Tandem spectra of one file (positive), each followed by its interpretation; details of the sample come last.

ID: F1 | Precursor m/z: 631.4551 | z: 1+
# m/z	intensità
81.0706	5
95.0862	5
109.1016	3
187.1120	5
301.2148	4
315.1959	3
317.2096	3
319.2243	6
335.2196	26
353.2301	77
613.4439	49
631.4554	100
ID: C36H64NaO7+; most likely C36H64O7 as [M+Na]+. No structure assigned. This scan alone may not settle the call. Estimated probability 0.88. Eluted at 10.2 min.
Annotated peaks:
  81.0706 C6H9+
  95.0862 C7H11+
  109.1016 C8H13+
  187.1120 C13H15O+
  301.2148 C18H30NaO2+
  315.1959 C20H27O3+
  317.2096 C18H30NaO3+
  319.2243 C18H32NaO3+
  335.2196 C18H32NaO4+
  353.2301 C18H34NaO5+
  613.4439 C36H62NaO6+ (H2O lost)
  631.4554 C36H64NaO7+ precursor

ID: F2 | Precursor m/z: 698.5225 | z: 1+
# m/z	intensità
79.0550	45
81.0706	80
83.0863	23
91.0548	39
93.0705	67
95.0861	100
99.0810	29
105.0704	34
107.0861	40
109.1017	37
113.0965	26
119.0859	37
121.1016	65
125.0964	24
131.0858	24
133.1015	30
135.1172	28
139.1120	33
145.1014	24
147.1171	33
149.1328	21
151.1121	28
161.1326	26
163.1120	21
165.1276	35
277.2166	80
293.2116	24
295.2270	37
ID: Best ion formula, uncertain: C39H72NO9+. Eluted at 10.5 min.
Annotated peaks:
  79.0550 C6H7+
  81.0706 C6H9+
  83.0863 C6H11+
  91.0548 C7H7+
  93.0705 C7H9+
  95.0861 C7H11+
  99.0810 C6H11O+
  105.0704 C8H9+
  107.0861 C8H11+
  109.1017 C8H13+
  113.0965 C7H13O+
  119.0859 C9H11+
  121.1016 C9H13+
  125.0964 C8H13O+
  131.0858 C10H11+
  133.1015 C10H13+
  135.1172 C10H15+
  139.1120 C9H15O+
  145.1014 C11H13+
  147.1171 C11H15+
  149.1328 C11H17+
  151.1121 C10H15O+
  161.1326 C12H17+
  163.1120 C11H15O+
  165.1276 C11H17O+
  277.2166 C18H29O2+
  293.2116 C18H29O3+
  295.2270 C18H31O3+

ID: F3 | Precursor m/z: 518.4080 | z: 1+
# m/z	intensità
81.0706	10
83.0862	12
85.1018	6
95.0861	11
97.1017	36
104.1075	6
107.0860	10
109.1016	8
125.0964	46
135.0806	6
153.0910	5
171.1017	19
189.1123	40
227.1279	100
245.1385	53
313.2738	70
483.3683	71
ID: Best ion formula, uncertain: C28H56NO7+. Eluted at 10.5 min.
Annotated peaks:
  81.0706 C6H9+
  83.0862 C6H11+
  85.1018 C6H13+
  95.0861 C7H11+
  97.1017 C7H13+
  107.0860 C8H11+
  109.1016 C8H13+
  125.0964 C8H13O+
  135.0806 C9H11O+
  153.0910 C9H13O2+
  171.1017 C9H15O3+
  189.1123 C9H17O4+
  227.1279 C12H19O4+
  245.1385 C12H21O5+
  313.2738 C19H37O3+
  483.3683 C28H51O6+ (H2O + NH3 lost)

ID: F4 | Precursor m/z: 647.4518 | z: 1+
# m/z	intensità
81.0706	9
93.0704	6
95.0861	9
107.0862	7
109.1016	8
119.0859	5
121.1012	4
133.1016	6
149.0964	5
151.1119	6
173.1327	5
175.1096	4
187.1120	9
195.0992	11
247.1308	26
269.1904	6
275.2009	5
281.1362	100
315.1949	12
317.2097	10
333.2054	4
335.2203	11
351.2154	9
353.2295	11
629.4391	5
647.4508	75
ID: C36H64NaO8+; most likely C36H64O8 as [M+Na]+. No structure assigned. This scan alone may not settle the call. Estimated probability 0.83. Eluted at 10.2 min.
Annotated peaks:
  81.0706 C6H9+
  93.0704 C7H9+
  95.0861 C7H11+
  107.0862 C8H11+
  109.1016 C8H13+
  119.0859 C9H11+
  121.1012 C9H13+
  133.1016 C10H13+
  149.0964 C10H13O+
  151.1119 C10H15O+
  173.1327 C13H17+
  175.1096 C10H16NaO+
  187.1120 C13H15O+
  195.0992 C9H16NaO3+
  247.1308 C13H20NaO3+
  269.1904 C19H25O+
  275.2009 C18H27O2+
  281.1362 C13H22NaO5+
  317.2097 C18H30NaO3+
  335.2203 C18H32NaO4+
  351.2154 C18H32NaO5+
  353.2295 C18H34NaO5+
  629.4391 C36H62NaO7+ (H2O lost)
  647.4508 C36H64NaO8+ precursor

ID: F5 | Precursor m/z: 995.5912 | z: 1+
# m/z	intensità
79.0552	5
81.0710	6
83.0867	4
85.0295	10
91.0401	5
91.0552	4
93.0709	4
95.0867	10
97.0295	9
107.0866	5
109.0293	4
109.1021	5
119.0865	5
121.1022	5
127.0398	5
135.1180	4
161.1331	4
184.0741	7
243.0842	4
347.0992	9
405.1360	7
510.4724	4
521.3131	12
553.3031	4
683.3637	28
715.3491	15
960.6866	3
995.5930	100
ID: Small ions: 161.1331 C12H17+, 127.0398 C6H7O3+, 121.1022 C9H13+, 119.0865 C9H11+, 109.1021 C8H13+, 109.0293 C6H5O2+, 107.0866 C8H11+, 97.0295 C5H5O2+, 93.0709 C7H9+, 91.0552 C7H7+, 79.0552 C6H7+. Formula: undetermined. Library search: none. Eluted at 10.3 min.

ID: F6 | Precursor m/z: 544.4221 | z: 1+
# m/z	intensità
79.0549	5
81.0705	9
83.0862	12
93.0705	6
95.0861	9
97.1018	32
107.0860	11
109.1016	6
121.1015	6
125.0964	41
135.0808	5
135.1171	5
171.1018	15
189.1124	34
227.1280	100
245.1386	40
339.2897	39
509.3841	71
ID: Best ion formula, uncertain: C30H58NO7+. Eluted at 10.6 min.
Annotated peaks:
  79.0549 C6H7+
  81.0705 C6H9+
  83.0862 C6H11+
  93.0705 C7H9+
  95.0861 C7H11+
  97.1018 C7H13+
  107.0860 C8H11+
  109.1016 C8H13+
  121.1015 C9H13+
  125.0964 C8H13O+
  135.0808 C9H11O+
  135.1171 C10H15+
  171.1018 C9H15O3+
  189.1124 C9H17O4+
  227.1280 C12H19O4+
  245.1386 C12H21O5+
  339.2897 C21H39O3+
  509.3841 C30H53O6+ (H2O + NH3 lost)

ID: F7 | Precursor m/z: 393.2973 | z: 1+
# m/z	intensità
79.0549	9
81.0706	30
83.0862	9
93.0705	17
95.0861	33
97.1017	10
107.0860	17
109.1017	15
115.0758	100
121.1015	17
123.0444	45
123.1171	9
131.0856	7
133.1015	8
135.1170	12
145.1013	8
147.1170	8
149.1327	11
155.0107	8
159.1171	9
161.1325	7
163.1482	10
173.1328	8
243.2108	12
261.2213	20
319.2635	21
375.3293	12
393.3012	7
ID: Small ions: 173.1328 C13H17+, 163.1482 C12H19+, 161.1325 C12H17+, 159.1171 C12H15+, 149.1327 C11H17+, 147.1170 C11H15+, 145.1013 C11H13+, 135.1170 C10H15+, 133.1015 C10H13+, 131.0856 C10H11+, 123.1171 C9H15+, 123.0444 C7H7O2+, 121.1015 C9H13+, 115.0758 C6H11O2+, 109.1017 C8H13+, 107.0860 C8H11+, 97.1017 C7H13+, 95.0861 C7H11+, 93.0705 C7H9+, 83.0862 C6H11+, 81.0706 C6H9+, 79.0549 C6H7+. Candidate ion formulas, none certain: C22H42NaO4+, score 0.11. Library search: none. Eluted at 10.2 min.

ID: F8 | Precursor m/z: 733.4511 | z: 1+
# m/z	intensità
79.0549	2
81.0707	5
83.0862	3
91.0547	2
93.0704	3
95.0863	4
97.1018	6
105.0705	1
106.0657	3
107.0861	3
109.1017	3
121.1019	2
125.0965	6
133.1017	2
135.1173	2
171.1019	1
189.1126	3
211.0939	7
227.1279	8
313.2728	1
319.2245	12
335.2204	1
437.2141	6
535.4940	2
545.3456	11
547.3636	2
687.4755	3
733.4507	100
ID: Best ion formula, uncertain: C39H66NaO11+. Eluted at 10.2 min.
Annotated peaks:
  79.0549 C6H7+
  81.0707 C6H9+
  83.0862 C6H11+
  91.0547 C7H7+
  93.0704 C7H9+
  95.0863 C7H11+
  97.1018 C7H13+
  105.0705 C8H9+
  107.0861 C8H11+
  109.1017 C8H13+
  121.1019 C9H13+
  125.0965 C8H13O+
  133.1017 C10H13+
  135.1173 C10H15+
  171.1019 C9H15O3+
  189.1126 C9H17O4+
  211.0939 C9H16NaO4+
  227.1279 C12H19O4+
  319.2245 C18H32NaO3+
  335.2204 C18H32NaO4+
  437.2141 C21H34NaO8+
  545.3456 C30H50NaO7+ (C9H16O4 lost)
  733.4507 C39H66NaO11+ precursor

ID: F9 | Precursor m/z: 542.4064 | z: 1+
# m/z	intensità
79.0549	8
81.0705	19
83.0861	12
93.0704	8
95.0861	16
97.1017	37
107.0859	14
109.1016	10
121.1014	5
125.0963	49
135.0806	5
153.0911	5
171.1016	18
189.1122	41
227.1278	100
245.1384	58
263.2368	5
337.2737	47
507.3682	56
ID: Best ion formula, uncertain: C30H56NO7+. Eluted at 10.4 min.
Annotated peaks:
  79.0549 C6H7+
  81.0705 C6H9+
  83.0861 C6H11+
  93.0704 C7H9+
  95.0861 C7H11+
  97.1017 C7H13+
  107.0859 C8H11+
  109.1016 C8H13+
  121.1014 C9H13+
  125.0963 C8H13O+
  135.0806 C9H11O+
  153.0911 C9H13O2+
  171.1016 C9H15O3+
  189.1122 C9H17O4+
  227.1278 C12H19O4+
  245.1384 C12H21O5+
  263.2368 C18H31O+
  337.2737 C21H37O3+
  507.3682 C30H51O6+ (H2O + NH3 lost)

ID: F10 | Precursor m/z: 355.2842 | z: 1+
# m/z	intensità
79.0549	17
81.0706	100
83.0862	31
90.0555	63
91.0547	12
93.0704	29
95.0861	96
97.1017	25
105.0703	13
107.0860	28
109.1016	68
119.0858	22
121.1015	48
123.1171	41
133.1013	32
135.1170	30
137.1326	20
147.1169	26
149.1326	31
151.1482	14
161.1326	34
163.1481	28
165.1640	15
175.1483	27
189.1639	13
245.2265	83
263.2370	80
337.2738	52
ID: C21H39O4+; most likely C21H38O4 as [M+H]+. No structure assigned. Estimated probability 0.95. Eluted at 10.2 min.
Annotated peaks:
  79.0549 C6H7+
  81.0706 C6H9+
  83.0862 C6H11+
  91.0547 C7H7+
  93.0704 C7H9+
  95.0861 C7H11+
  97.1017 C7H13+
  105.0703 C8H9+
  107.0860 C8H11+
  109.1016 C8H13+
  119.0858 C9H11+
  121.1015 C9H13+
  123.1171 C9H15+
  133.1013 C10H13+
  135.1170 C10H15+
  137.1326 C10H17+
  147.1169 C11H15+
  149.1326 C11H17+
  151.1482 C11H19+
  161.1326 C12H17+ (C9H22O4 lost)
  163.1481 C12H19+ (C9H20O4 lost)
  165.1640 C12H21+ (C9H18O4 lost)
  175.1483 C13H19+ (C8H20O4 lost)
  189.1639 C14H21+ (C7H18O4 lost)
  245.2265 C18H29+ (C3H10O4 lost)
  263.2370 C18H31O+ (C3H8O3 lost)
  337.2738 C21H37O3+ (H2O lost)

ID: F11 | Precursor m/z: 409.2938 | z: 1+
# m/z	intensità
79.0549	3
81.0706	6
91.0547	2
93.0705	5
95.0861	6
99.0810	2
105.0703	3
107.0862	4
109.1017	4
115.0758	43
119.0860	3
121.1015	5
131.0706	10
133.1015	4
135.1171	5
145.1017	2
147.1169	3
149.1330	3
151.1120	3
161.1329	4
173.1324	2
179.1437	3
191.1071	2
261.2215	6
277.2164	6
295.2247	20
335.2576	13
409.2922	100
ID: Best ion formula, uncertain: C22H42NaO5+. This scan alone may not settle the call. Estimated probability 0.53. Eluted at 10.3 min.
Annotated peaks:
  79.0549 C6H7+
  81.0706 C6H9+
  91.0547 C7H7+
  93.0705 C7H9+
  95.0861 C7H11+
  99.0810 C6H11O+
  105.0703 C8H9+
  107.0862 C8H11+
  109.1017 C8H13+
  115.0758 C6H11O2+
  119.0860 C9H11+
  121.1015 C9H13+
  131.0706 C6H11O3+
  133.1015 C10H13+
  135.1171 C10H15+
  145.1017 C11H13+
  147.1169 C11H15+
  149.1330 C11H17+
  151.1120 C10H15O+
  161.1329 C12H17+
  173.1324 C13H17+
  179.1437 C12H19O+
  191.1071 C12H15O2+
  295.2247 C16H32NaO3+ (C6H10O2 lost)
  409.2922 C22H42NaO5+ precursor

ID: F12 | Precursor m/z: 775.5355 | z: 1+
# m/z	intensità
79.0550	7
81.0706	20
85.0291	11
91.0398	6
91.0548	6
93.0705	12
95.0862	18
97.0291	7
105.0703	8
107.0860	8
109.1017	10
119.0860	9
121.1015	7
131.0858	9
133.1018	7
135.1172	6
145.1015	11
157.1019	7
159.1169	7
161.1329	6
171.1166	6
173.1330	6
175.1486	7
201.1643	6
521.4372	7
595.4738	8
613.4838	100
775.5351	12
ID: Losses from the precursor: C6H10O5 to 613.4838. Small ions: 173.1330 C13H17+, 171.1166 C13H15+, 161.1329 C12H17+, 159.1169 C12H15+, 157.1019 C12H13+, 145.1015 C11H13+, 135.1172 C10H15+, 133.1018 C10H13+, 131.0858 C10H11+, 121.1015 C9H13+, 119.0860 C9H11+, 109.1017 C8H13+, 107.0860 C8H11+, 105.0703 C8H9+, 97.0291 C5H5O2+, 95.0862 C7H11+, 93.0705 C7H9+, 91.0548 C7H7+, 91.0398 C3H7O3+, 85.0291 C4H5O2+, 81.0706 C6H9+, 79.0550 C6H7+. Formula: undetermined. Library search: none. Eluted at 10.2 min.

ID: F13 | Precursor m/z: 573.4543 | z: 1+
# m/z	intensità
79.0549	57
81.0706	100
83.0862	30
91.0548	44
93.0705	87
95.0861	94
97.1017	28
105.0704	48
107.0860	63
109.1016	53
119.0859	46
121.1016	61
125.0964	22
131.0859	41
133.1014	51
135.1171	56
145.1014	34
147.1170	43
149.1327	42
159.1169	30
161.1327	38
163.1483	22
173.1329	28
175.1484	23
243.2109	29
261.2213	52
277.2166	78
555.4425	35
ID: Best ion formula, uncertain: C36H61O5+. This scan alone may not settle the call. Estimated probability 0.69. Eluted at 10.2 min.
Annotated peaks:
  79.0549 C6H7+
  81.0706 C6H9+
  83.0862 C6H11+
  91.0548 C7H7+
  93.0705 C7H9+
  95.0861 C7H11+
  97.1017 C7H13+
  105.0704 C8H9+
  107.0860 C8H11+
  109.1016 C8H13+
  119.0859 C9H11+
  121.1016 C9H13+
  125.0964 C8H13O+
  131.0859 C10H11+
  133.1014 C10H13+
  135.1171 C10H15+
  145.1014 C11H13+
  147.1170 C11H15+
  149.1327 C11H17+
  159.1169 C12H15+
  161.1327 C12H17+
  163.1483 C12H19+
  173.1329 C13H17+
  175.1484 C13H19+
  243.2109 C18H27+
  261.2213 C18H29O+
  277.2166 C18H29O2+
  555.4425 C36H59O4+ (H2O lost)

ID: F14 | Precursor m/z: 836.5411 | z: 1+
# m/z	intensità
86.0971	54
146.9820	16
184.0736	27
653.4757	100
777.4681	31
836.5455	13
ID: Losses from the precursor: C3H9N to 777.4681. Small ions: 86.0971 C5H12N+. Formula: undetermined. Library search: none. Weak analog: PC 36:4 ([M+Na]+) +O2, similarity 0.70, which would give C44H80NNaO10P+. Eluted at 10.3 min.

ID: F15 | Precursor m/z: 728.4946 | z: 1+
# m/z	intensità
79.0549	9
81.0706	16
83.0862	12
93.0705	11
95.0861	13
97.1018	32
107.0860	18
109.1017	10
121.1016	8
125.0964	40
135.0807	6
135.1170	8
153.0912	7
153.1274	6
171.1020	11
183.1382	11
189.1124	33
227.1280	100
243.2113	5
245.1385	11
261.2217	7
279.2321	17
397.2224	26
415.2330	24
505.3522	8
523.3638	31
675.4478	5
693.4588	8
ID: Best ion formula, uncertain: C39H70NO11+. Eluted at 10.2 min.
Annotated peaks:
  79.0549 C6H7+
  81.0706 C6H9+
  83.0862 C6H11+
  93.0705 C7H9+
  95.0861 C7H11+
  97.1018 C7H13+
  107.0860 C8H11+
  109.1017 C8H13+
  121.1016 C9H13+
  125.0964 C8H13O+
  135.0807 C9H11O+
  135.1170 C10H15+
  153.0912 C9H13O2+
  153.1274 C10H17O+
  171.1020 C9H15O3+
  183.1382 C11H19O2+
  189.1124 C9H17O4+
  227.1280 C12H19O4+
  243.2113 C18H27+
  245.1385 C12H21O5+
  261.2217 C18H29O+
  279.2321 C18H31O2+
  397.2224 C21H33O7+
  415.2330 C21H35O8+
  505.3522 C30H49O6+
  523.3638 C30H51O7+
  675.4478 C39H63O9+ (2 H2O + NH3 lost)
  693.4588 C39H65O10+ (H2O + NH3 lost)

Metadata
Source: Mus musculus
Mass spectrometer: Q Exactive
Preparation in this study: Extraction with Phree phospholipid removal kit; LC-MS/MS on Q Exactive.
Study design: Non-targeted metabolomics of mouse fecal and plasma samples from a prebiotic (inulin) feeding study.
Treatment: inulin prebiotic
Extract: Phree phospholipid removal kit
Title: Plasma and Fecal Samples
